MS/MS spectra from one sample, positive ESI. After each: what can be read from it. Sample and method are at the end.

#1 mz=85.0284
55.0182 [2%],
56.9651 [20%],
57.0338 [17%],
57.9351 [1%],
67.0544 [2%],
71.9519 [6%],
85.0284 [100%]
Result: Likely formula C4H4O2 ([M+H]+, ion C4H5O2+). Elutes at 3.5 min.

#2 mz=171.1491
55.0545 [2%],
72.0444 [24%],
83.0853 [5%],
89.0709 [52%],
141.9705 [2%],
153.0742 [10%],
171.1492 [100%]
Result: Likely formula C9H18N2O ([M+H]+, ion C9H19N2O+). Elutes at 3.5 min.
Fragment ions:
- 55.0545 = C4H7+ loss of C5H12N2O
- 72.0444 = C3H6NO+ loss of C6H13N
- 83.0853 = C6H11+ loss of C3H8N2O
- 89.0709 = C3H9N2O+ loss of C6H10
- 171.1492 = precursor
Ranked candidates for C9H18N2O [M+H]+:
- 3-Cyclohexyl-1,1-dimethylurea, CN(C)C(=O)NC1CCCCC1, p=0.28
- none of these, p=0.72

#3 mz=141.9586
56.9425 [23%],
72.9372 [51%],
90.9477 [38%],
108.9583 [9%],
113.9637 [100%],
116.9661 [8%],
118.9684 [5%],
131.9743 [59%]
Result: Likely inorganic or metal-containing ion. Elutes at 3.5 min.

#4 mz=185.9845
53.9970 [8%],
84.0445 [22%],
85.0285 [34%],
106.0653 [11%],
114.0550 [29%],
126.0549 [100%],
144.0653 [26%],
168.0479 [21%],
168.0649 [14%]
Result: Likely iron adduct ion: FeC5H8NO3+. A better scan would help confirm this. Elutes at 3.5 min.

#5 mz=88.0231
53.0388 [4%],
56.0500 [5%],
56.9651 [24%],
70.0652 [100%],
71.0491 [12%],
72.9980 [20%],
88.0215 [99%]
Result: Low-mass fragments fit 56.0500 C3H6N+. Elutes at 3.5 min.

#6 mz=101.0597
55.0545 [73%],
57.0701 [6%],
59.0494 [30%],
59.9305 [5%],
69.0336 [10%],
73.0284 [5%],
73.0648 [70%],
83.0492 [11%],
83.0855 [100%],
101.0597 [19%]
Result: Likely formula C5H8O2 ([M+H]+, ion C5H9O2+). Elutes at 3.5 min.
Fragment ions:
- 55.0545 = C4H7+ loss of CH2O2
- 57.0701 = C4H9+ loss of CO2
- 59.0494 = C3H7O+ loss of C2H2O
- 69.0336 = C4H5O+ loss of CH4O
- 73.0284 = C3H5O2+ loss of C2H4
- 73.0648 = C4H9O+ loss of CO
- 83.0492 = C5H7O+ loss of H2O
- 101.0597 = precursor
Ranked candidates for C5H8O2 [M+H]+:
- Methyl methacrylate, C=C(C)C(=O)OC, p=0.26
- Tiglic acid, CC=C(C)C(=O)O, p=0.05
- none of these, p=0.69

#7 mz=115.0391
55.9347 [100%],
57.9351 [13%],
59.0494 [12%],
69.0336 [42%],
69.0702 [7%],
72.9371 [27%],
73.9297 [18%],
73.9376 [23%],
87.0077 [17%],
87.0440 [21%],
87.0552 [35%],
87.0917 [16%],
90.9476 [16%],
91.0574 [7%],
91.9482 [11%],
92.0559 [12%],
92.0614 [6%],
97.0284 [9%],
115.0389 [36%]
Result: The ion is C5H7O3+. A better scan would help confirm this. Much of the strong signal is not assigned to this ion. Elutes at 3.5 min.

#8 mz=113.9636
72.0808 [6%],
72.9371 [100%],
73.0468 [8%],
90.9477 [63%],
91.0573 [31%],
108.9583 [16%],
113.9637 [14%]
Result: Likely iron adduct ion: FeC2H4NO+. Elutes at 3.5 min.

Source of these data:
Organism or sample type: Homo sapiens
This injection: method: LC-MS/MS positive, data-dependent MS2 setting IE0; material: breast milk
Data set: Metabolomic Profiling of Biological Reference Materials using a Multi-Platform High Resolution Mass Spectrometric Approach
